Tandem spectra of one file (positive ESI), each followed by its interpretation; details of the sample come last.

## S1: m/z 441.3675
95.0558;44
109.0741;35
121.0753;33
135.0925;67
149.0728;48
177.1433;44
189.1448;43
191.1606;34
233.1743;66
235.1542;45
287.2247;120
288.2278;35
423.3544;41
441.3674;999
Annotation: No confident formula. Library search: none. tR 6.6 min.

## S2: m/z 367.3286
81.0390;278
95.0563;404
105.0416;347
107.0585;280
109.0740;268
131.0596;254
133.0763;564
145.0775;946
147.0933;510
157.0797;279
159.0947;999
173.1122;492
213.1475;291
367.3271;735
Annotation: Low-mass fragments fit 133.0763 C8H9N2+. No confident formula. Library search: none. tR 6.5 min.

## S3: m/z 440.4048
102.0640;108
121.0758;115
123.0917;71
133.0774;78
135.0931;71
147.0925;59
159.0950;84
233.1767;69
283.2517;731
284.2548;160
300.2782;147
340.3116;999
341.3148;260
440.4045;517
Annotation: Low-mass fragments fit 123.0917 C7H11N2+, 121.0758 C7H9N2+. No confident formula. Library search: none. tR 5.6 min.

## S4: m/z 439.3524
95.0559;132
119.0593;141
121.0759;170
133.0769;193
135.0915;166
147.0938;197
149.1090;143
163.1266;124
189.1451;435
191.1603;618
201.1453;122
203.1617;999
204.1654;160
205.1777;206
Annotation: Low-mass fragments fit 135.0915 C8H11N2+, 121.0759 C7H9N2+. No confident formula. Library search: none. tR 5.9 min.

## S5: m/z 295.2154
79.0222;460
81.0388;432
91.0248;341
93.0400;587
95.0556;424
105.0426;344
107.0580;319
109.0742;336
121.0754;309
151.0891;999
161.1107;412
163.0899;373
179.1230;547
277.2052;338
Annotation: Precursor loses H2O to 277.2052. No confident formula. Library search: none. tR 5.2 min.

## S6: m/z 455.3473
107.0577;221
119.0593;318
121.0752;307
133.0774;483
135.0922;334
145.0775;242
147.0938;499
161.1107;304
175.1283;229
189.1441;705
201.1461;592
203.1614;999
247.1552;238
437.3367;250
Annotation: Precursor loses H2O to 437.3367. No confident formula. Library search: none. tR 5.8 min.

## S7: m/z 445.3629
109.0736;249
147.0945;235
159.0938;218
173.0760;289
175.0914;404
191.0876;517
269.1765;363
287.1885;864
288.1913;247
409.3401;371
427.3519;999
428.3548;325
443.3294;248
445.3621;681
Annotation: Precursor loses H2O to 427.3519, 2 H2O to 409.3401. No confident formula. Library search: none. tR 5.5 min.

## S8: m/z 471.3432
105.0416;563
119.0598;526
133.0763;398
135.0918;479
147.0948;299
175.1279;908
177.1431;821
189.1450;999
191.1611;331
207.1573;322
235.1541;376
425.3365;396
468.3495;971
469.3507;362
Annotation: Precursor loses CH2O2 to 425.3365. Low-mass fragments fit 135.0918 C8H11N2+, 133.0763 C8H9N2+. No confident formula. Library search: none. tR 5.5 min.

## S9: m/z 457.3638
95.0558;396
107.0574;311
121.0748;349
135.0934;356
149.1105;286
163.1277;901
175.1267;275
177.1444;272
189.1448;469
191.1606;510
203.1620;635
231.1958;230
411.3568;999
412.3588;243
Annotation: Precursor loses CH2O2 to 411.3568. No confident formula. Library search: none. tR 5.9 min.

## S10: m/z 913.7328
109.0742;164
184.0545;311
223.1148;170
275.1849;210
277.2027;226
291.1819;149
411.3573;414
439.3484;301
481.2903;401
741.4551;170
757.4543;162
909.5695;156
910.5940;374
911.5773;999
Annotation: No confident formula. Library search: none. tR 6.0 min.

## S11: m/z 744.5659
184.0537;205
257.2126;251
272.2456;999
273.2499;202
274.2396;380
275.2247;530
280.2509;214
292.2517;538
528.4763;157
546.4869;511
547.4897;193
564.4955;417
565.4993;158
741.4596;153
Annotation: Best ion formula, uncertain: C41H78NO10+. tR 6.3 min.

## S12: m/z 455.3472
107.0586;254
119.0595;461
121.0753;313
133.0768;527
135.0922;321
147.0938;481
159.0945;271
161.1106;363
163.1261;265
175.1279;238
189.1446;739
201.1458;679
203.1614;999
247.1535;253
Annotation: No confident formula. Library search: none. tR 5.8 min.

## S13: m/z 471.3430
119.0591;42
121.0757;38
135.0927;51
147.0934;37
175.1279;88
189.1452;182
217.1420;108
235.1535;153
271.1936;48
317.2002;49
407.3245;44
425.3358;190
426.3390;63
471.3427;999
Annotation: Precursor loses CH2O2 to 425.3358. Low-mass fragments fit 121.0757 C7H9N2+. No confident formula. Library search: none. tR 5.1 min.

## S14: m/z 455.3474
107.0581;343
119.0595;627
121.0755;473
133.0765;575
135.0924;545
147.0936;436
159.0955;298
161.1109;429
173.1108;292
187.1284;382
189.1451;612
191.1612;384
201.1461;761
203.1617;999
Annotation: Low-mass fragments fit 133.0765 C8H9N2+. No confident formula. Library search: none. tR 5.8 min.

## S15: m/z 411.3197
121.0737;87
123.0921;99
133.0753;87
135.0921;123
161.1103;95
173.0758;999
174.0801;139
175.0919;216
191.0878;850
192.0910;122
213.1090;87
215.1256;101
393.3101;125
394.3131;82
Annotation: Low-mass fragments fit 135.0921 C8H11N2+, 123.0921 C7H11N2+. No confident formula. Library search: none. tR 6.4 min.

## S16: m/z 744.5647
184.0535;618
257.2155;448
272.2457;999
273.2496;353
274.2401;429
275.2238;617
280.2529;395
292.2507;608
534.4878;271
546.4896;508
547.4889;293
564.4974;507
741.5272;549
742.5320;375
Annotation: Best ion formula, uncertain: C41H78NO10+. tR 6.4 min.

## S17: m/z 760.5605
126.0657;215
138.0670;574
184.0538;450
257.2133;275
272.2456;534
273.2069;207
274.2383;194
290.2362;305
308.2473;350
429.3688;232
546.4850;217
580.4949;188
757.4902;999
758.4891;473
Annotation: Precursor loses C6H12O6 to 580.4949. Low-mass fragments fit 126.0657 C5H8N3O+. No confident formula. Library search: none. tR 6.4 min.

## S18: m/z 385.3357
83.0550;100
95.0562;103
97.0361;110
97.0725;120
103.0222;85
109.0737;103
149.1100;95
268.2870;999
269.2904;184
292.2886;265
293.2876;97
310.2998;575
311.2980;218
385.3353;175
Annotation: No confident formula. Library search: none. tR 5.5 min.

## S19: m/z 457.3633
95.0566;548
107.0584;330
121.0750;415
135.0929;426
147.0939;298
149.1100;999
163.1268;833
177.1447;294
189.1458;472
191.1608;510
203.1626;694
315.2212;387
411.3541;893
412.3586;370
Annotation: No confident formula. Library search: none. tR 6.0 min.

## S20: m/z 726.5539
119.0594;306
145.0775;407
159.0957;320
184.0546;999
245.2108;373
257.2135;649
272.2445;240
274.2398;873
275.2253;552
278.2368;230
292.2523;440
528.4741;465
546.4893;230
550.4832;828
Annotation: Precursor loses C6H12O6 to 546.4893. No confident formula. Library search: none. tR 6.4 min.

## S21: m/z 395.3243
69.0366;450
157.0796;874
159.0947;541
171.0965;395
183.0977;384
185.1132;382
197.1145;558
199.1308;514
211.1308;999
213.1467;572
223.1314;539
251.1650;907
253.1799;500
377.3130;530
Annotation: Precursor loses H2O to 377.3130. No confident formula. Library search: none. tR 6.5 min.

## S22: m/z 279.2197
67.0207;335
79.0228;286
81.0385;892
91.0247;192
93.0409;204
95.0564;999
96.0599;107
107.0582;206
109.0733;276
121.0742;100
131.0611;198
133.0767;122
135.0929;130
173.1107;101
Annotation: No confident formula. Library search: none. tR 5.1 min.

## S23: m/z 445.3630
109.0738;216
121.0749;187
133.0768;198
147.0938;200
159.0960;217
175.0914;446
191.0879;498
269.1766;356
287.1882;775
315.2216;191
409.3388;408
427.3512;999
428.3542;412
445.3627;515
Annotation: Precursor loses H2O to 427.3512. No confident formula. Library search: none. tR 5.5 min.

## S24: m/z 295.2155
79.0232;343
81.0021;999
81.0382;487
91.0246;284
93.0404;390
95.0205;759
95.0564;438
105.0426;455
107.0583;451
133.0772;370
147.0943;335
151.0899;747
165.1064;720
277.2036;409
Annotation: Precursor loses H2O to 277.2036. No confident formula. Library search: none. tR 5.2 min.

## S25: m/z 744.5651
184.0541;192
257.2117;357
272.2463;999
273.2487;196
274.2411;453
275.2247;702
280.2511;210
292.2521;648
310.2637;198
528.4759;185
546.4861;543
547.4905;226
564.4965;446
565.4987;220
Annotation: Best ion formula, uncertain: C41H78NO10+. Much of the strong signal is not assigned to this ion. tR 6.3 min.

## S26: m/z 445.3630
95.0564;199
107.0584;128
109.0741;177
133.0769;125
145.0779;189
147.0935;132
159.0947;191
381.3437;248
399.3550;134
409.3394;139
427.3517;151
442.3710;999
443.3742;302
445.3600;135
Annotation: Precursor loses H2O to 427.3517. No confident formula. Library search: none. tR 6.5 min.

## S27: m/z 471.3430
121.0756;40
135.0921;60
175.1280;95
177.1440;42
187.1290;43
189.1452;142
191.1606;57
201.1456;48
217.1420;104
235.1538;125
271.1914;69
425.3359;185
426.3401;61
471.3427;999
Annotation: Precursor loses CH2O2 to 425.3359. Low-mass fragments fit 135.0921 C8H11N2+, 121.0756 C7H9N2+. No confident formula. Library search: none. tR 5.2 min.

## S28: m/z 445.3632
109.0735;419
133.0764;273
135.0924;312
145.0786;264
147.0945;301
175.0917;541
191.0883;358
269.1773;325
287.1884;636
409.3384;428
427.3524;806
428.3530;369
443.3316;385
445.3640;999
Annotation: Precursor loses H2O to 427.3524. Low-mass fragments fit 133.0764 C8H9N2+. No confident formula. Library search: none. tR 5.5 min.

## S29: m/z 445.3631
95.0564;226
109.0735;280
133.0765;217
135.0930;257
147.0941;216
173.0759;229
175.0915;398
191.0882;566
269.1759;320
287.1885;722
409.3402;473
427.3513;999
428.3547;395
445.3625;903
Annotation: Precursor loses H2O to 427.3513, 2 H2O to 409.3402. Low-mass fragments fit 133.0765 C8H9N2+. No confident formula. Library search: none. tR 5.5 min.

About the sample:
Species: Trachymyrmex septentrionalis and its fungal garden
MS platform: impact HD
This injection: extract: dichloromethane:methanol 2:1; latitude and longitude as deposited: 39.72 N, 74.69 W; material: fungus garden; chamber: top
Title: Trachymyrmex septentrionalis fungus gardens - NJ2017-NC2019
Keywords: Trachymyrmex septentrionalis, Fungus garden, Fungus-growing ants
